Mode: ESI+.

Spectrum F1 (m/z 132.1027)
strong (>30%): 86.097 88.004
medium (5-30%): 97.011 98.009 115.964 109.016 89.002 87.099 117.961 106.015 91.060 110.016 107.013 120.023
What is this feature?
Tentatively Leucine, CC(C)CC(N)C(=O)O or a related isomer (C6H13NO2, [M+H]+). Much of the strong signal is not assigned to this ion. Observed at 9.4 min.

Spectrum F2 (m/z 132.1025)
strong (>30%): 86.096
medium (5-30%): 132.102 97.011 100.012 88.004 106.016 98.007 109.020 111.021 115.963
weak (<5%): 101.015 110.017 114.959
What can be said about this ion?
Tentatively Leucine, CC(C)CC(N)C(=O)O or a related isomer (C6H13NO2, [M+H]+). Class: Carboxylic acids and derivatives. A better scan would help confirm this. (p = 0.55). Observed at 8.3 min.
Possible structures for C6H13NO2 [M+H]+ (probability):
- Leucine, CC(C)CC(N)C(=O)O (0.55)
- Isoleucine, CCC(C)C(N)C(=O)O (0.10)
- something else (0.35)
Assigned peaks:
- m/z 86.096 C5H12N+ loss of CH2O2
- m/z 132.102 C6H14NO2+ (precursor)

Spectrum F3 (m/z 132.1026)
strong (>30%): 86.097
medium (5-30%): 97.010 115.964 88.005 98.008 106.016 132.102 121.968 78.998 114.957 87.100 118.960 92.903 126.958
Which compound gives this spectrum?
Tentatively Leucine, CC(C)CC(N)C(=O)O or a related isomer (C6H13NO2, [M+H]+). Class: Carboxylic acids and derivatives. A better scan would help confirm this. (p = 0.55). Observed at 8.9 min.
Possible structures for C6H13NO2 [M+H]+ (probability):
- Leucine, CC(C)CC(N)C(=O)O (0.55)
- Isoleucine, CCC(C)C(N)C(=O)O (0.10)
- something else (0.35)
Assigned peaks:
- m/z 86.097 C5H12N+ loss of CH2O2
- m/z 132.102 C6H14NO2+ (precursor)

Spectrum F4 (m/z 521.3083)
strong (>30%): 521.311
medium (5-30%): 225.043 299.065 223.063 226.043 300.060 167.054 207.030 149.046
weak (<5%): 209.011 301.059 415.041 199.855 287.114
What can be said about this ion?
Likely siloxane background ion. A better scan would help confirm this. (p = 0.92). Observed at 9.4 min.

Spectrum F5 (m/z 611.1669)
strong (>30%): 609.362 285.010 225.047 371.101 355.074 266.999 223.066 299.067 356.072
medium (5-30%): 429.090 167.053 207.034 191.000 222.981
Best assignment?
Likely siloxane background ion. (p = 0.95). Observed at 8.0 min.

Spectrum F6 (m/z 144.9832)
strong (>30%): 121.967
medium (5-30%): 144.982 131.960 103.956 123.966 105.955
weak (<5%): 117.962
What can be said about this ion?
Likely inorganic or metal-containing ion. (p = 0.80). Observed at 8.3 min.

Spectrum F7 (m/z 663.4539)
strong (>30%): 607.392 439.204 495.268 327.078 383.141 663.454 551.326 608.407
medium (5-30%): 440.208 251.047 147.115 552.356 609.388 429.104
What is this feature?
[M+H]+ of C42H63O4P; best candidate, uncertain: Tris(2,4-di-tert-butylphenyl)phosphate, CC(C)(C)c1ccc(OP(=O)(Oc2ccc(C(C)(C)C)cc2C(C)(C)C)Oc2ccc(C(C)(C)C)cc2C(C)(C)C)c(C(C)(C)C)c1. Class: Organic phosphoric acids and derivatives. (p = 0.70). Observed at 9.3 min.
Possible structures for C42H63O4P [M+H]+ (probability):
- Tris(2,4-di-tert-butylphenyl)phosphate, CC(C)(C)c1ccc(OP(=O)(Oc2ccc(C(C)(C)C)cc2C(C)(C)C)Oc2ccc(C(C)(C)C)cc2C(C)(C)C)c(C(C)(C)C)c1 (0.70)
- something else (0.30)
Assigned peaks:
- m/z 251.047 C12H12O4P+
- m/z 327.078 C18H16O4P+
- m/z 383.141 C22H24O4P+
- m/z 439.204 C26H32O4P+
- m/z 495.268 C30H40O4P+
- m/z 551.326 C34H48O4P+
- m/z 607.392 C38H56O4P+ loss of C4H8
- m/z 663.454 C42H64O4P+ (precursor)

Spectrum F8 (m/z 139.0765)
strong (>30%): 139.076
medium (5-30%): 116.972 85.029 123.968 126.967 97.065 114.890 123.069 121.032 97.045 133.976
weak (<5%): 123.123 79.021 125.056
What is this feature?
The ion is C8H11O2+. A better scan would help confirm this. Observed at 9.1 min.

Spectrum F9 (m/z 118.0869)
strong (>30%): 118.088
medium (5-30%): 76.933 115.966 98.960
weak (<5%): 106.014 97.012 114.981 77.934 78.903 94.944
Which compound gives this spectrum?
Best ion formula, uncertain: C5H12NO2+. Observed at 9.0 min.

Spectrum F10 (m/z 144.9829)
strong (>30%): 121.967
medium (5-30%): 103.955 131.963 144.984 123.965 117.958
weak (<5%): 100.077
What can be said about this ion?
Likely inorganic or metal-containing ion. (p = 0.80). Observed at 8.8 min.

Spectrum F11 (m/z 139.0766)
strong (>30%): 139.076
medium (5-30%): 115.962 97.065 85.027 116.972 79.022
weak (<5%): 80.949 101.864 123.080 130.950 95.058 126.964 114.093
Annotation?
The ion is C8H11O2+. A better scan would help confirm this. Observed at 8.6 min.

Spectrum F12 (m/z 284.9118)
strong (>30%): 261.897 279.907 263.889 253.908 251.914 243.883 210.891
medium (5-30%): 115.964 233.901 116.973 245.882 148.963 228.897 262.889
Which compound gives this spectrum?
Likely inorganic or metal-containing ion. (p = 0.80). Observed at 9.1 min.

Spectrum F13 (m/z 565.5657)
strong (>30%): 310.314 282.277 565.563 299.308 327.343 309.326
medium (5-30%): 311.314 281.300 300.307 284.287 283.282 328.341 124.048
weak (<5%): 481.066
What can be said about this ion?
The ion is C36H73N2O2+. A better scan would help confirm this. Observed at 8.2 min.

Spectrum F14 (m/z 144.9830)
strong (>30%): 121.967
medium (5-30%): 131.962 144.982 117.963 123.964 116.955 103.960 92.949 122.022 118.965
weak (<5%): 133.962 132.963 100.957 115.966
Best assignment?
Likely inorganic or metal-containing ion. (p = 0.80). Observed at 7.7 min.

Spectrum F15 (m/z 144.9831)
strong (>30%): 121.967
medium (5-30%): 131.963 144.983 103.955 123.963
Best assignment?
Likely inorganic or metal-containing ion. (p = 0.80). Observed at 9.4 min.

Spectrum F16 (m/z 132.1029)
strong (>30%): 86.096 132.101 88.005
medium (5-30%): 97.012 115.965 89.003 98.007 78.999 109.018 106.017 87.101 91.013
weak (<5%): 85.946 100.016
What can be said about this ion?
Tentatively Leucine, CC(C)CC(N)C(=O)O or a related isomer (C6H13NO2, [M+H]+). Class: Carboxylic acids and derivatives. A better scan would help confirm this. (p = 0.55). Observed at 7.8 min.
Possible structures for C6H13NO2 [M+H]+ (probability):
- Leucine, CC(C)CC(N)C(=O)O (0.55)
- Isoleucine, CCC(C)C(N)C(=O)O (0.10)
- something else (0.35)
Assigned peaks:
- m/z 86.096 C5H12N+ loss of CH2O2
- m/z 132.101 C6H14NO2+ (precursor)

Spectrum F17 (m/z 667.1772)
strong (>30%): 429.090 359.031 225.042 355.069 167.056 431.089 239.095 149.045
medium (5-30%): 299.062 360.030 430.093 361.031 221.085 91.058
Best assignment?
Likely siloxane background ion. (p = 0.95). Observed at 8.5 min.

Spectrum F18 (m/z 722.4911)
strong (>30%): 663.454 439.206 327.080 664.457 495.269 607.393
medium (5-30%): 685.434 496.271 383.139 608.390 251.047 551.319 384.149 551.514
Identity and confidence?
Best ion formula, uncertain: C44H69NO5P+. (p = 0.58). Observed at 9.3 min.
Assigned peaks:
- m/z 251.047 C12H12O4P+
- m/z 383.139 C22H24O4P+
- m/z 439.206 C26H32O4P+
- m/z 495.269 C30H40O4P+
- m/z 496.271 C30H41O4P+•
- m/z 551.319 C33H46NO4P+•
- m/z 607.393 C38H56O4P+
- m/z 608.390 C37H55NO4P+
- m/z 663.454 C42H64O4P+ loss of C2H5NO

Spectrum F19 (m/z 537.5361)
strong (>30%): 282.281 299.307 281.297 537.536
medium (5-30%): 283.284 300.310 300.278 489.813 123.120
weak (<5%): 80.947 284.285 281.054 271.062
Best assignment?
Tentatively N-[2-(hexadecanoylamino)ethyl]hexadecanamide, CCCCCCCCCCCCCCCC(=O)NCCNC(=O)CCCCCCCCCCCCCCC or a related isomer (C34H68N2O2, [M+H]+). Class: Fatty Acyls. (p = 0.64). Observed at 8.7 min.
Possible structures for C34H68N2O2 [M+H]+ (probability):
- N-[2-(hexadecanoylamino)ethyl]hexadecanamide, CCCCCCCCCCCCCCCC(=O)NCCNC(=O)CCCCCCCCCCCCCCC (0.64)
- something else (0.36)
Assigned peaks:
- m/z 281.297 C18H37N2+
- m/z 282.281 C18H36NO+
- m/z 299.307 C18H39N2O+
- m/z 537.536 C34H69N2O2+ (precursor)

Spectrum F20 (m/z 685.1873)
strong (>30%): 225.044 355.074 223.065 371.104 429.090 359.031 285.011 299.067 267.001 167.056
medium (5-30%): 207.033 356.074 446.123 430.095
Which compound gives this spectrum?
Likely siloxane background ion. (p = 0.95). Observed at 8.5 min.

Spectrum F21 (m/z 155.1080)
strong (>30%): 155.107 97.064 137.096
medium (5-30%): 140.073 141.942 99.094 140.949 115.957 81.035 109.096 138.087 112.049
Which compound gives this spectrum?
Best ion formula, uncertain: C9H15O2+. Observed at 9.0 min.

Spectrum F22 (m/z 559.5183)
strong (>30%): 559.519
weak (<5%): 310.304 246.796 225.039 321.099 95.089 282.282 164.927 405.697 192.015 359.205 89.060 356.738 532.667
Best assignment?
Best ion formula, uncertain: C34H68N2NaO2+. Another ion of the same compound would help confirm this. Observed at 8.8 min.

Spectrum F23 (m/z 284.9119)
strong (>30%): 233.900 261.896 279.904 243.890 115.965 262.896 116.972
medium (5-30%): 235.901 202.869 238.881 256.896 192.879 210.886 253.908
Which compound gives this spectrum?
Likely inorganic or metal-containing ion. A better scan would help confirm this. (p = 0.75). Observed at 8.6 min.

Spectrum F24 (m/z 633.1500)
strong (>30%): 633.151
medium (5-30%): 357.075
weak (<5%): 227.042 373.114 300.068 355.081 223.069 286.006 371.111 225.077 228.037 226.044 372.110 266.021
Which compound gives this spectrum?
Best ion formula, uncertain: C33H31Cl2N4O3S+. A better scan would help confirm this. (p = 0.73). Observed at 8.0 min.

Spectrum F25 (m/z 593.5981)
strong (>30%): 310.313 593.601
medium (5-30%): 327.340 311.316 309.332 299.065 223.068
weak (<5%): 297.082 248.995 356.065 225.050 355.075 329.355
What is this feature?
Likely formula C38H76N2O2 ([M+H]+, ion C38H77N2O2+). A better scan would help confirm this. (p = 0.78). Observed at 9.3 min.
Possible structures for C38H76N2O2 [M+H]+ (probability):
- CCCCCCCCCCCCCCCCCC(=O)NCCNC(=O)CCCCCCCCCCCCCCCCC (0.35)
- CC(C)CCCCCCCCCCCCCCC(=O)NCCNC(=O)CCCCCCCCCCCCCCC(C)C (0.04)
- something else (0.61)
Assigned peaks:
- m/z 310.313 C20H40NO+
- m/z 327.340 C20H43N2O+
- m/z 329.355 C20H45N2O+
- m/z 593.601 C38H77N2O2+ (precursor)

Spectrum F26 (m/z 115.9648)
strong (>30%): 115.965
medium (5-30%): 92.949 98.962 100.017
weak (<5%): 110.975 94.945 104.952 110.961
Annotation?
Likely inorganic or metal-containing ion. (p = 0.80). Observed at 8.1 min.

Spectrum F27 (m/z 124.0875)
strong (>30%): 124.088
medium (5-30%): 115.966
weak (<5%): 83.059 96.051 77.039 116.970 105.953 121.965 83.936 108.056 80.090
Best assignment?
Best ion formula, uncertain: C6H10N3+. Observed at 8.3 min.

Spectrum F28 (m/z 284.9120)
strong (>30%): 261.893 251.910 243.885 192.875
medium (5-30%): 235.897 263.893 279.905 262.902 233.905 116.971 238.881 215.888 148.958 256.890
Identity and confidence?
Likely inorganic or metal-containing ion. A better scan would help confirm this. (p = 0.58). Observed at 8.0 min.

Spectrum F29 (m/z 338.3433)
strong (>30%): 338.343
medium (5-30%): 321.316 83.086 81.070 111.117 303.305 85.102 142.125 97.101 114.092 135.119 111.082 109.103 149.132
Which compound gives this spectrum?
Likely formula C22H43NO ([M+H]+, ion C22H44NO+). Class: Fatty Acyls. (p = 0.87). Observed at 8.2 min.
Assigned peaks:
- m/z 81.070 C6H9+
- m/z 83.086 C6H11+
- m/z 85.102 C6H13+
- m/z 97.101 C7H13+
- m/z 111.082 C7H11O+
- m/z 111.117 C8H15+
- m/z 114.092 C6H12NO+
- m/z 149.132 C11H17+
- m/z 303.305 C22H39+ loss of H2O + NH3
- m/z 321.316 C22H41O+ loss of NH3
- m/z 338.343 C22H44NO+ (precursor)

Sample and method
Instrument: maXis
This injection: run type: blank
Study: CMI - UVA Fecal Metabolomics 10.11.2018
Accession: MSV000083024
